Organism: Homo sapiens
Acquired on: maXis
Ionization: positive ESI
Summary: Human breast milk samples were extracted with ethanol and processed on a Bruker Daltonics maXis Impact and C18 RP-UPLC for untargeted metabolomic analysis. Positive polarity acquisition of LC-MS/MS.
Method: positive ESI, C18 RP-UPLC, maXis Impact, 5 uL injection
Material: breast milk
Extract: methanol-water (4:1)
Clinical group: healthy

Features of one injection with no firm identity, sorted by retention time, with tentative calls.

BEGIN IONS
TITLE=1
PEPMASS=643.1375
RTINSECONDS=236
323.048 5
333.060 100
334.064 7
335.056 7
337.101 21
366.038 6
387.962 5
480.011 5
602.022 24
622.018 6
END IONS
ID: Ion formula probably C24H28N8NaO8S2+. A better scan would help confirm this. Estimated probability 0.75.

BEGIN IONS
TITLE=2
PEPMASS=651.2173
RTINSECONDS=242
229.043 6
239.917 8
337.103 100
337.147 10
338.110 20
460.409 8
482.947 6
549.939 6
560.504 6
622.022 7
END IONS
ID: Tentatively Diethylene glycol dibenzoate, O=C(OCCOCCOC(=O)c1ccccc1)c1ccccc1 (C18H18O5, [2M+Na]+). Another ion of the same compound would help confirm this. Estimated probability 0.57.
Fragment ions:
  338.110 C27H14+•

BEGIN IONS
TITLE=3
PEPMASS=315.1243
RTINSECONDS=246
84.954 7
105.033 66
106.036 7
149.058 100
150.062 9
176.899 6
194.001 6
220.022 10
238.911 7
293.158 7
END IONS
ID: Composition C18H19O5+; not identified further. A better scan would help confirm this.

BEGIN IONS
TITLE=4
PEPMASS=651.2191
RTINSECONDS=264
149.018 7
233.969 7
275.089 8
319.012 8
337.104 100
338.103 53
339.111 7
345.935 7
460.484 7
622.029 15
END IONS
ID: Ion formula probably C36H36NaO10+. Estimated probability 0.73.
Fragment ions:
  275.089 C13H16NaO5+
  337.104 C18H18NaO5+

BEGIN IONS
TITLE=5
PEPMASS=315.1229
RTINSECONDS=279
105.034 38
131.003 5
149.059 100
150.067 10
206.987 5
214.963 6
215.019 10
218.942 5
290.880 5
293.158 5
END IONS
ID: [M+H]+ of C18H18O5; probably Diethylene glycol dibenzoate, O=C(OCCOCCOC(=O)c1ccccc1)c1ccccc1 or a near isomer. A better scan would help confirm this. Estimated probability 0.71.
Structure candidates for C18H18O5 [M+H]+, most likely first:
  Diethylene glycol dibenzoate, O=C(OCCOCCOC(=O)c1ccccc1)c1ccccc1 43%
  something else 57%
Fragment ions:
  105.034 C7H5O+
  149.059 C9H9O2+
  150.067 C9H10O2+•

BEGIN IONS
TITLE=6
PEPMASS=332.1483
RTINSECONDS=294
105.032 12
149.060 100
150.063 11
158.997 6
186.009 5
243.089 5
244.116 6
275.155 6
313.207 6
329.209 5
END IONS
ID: Likely Diethylene glycol dibenzoate, O=C(OCCOCCOC(=O)c1ccccc1)c1ccccc1 (C18H18O5, [M+NH4]+). Likely class: Benzene and substituted derivatives. A better scan would help confirm this. Estimated probability 0.85.
Structure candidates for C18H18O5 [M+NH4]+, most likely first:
  Diethylene glycol dibenzoate, O=C(OCCOCCOC(=O)c1ccccc1)c1ccccc1 85%
  something else 15%
Fragment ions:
  149.060 C9H9O2+ (*CCOC(=O)c1ccccc1)

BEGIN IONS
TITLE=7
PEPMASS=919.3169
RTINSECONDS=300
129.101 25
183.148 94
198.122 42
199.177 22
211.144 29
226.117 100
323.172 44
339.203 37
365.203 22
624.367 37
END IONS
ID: No confident match or formula.

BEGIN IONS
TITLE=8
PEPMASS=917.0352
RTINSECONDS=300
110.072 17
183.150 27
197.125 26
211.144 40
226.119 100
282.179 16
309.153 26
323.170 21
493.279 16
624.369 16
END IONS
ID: Unknown.

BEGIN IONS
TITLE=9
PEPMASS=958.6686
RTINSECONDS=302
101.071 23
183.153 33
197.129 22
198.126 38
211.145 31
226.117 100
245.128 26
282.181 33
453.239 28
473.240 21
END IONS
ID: Small ions: 101.071 C4H9N2O+.

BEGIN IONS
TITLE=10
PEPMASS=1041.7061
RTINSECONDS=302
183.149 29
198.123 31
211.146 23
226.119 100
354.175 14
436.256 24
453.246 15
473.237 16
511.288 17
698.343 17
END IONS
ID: No annotation.

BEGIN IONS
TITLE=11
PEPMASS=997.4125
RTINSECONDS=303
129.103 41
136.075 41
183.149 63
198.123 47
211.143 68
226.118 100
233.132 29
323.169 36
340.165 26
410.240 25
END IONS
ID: Small ions: 129.103 C6H13N2O+.

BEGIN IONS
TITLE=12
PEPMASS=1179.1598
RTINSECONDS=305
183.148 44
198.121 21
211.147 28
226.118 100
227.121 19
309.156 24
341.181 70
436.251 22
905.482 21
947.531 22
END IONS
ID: Unassigned.

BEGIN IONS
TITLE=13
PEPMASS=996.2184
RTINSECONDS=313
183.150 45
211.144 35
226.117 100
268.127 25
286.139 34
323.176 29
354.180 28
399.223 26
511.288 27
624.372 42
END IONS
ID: No confident match or formula.

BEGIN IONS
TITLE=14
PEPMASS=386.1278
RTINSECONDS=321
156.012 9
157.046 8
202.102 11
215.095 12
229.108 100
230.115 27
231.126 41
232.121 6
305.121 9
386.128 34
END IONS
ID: C18H20N5O3S+; most likely C18H19N5O3S as [M+H]+. No structure assigned. Estimated probability 0.77.
Fragment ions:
  215.095 C13H13NO2+•
  229.108 C12H13N4O+
  230.115 C12H14N4O+•
  231.126 C14H17NO2+•
  386.128 C18H20N5O3S+ precursor

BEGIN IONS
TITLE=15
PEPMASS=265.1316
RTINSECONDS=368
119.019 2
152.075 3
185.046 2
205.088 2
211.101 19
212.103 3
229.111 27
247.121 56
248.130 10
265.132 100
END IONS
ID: Losses from the precursor: H2O to 247.121, 2 H2O to 229.111, 3 H2O to 211.101.
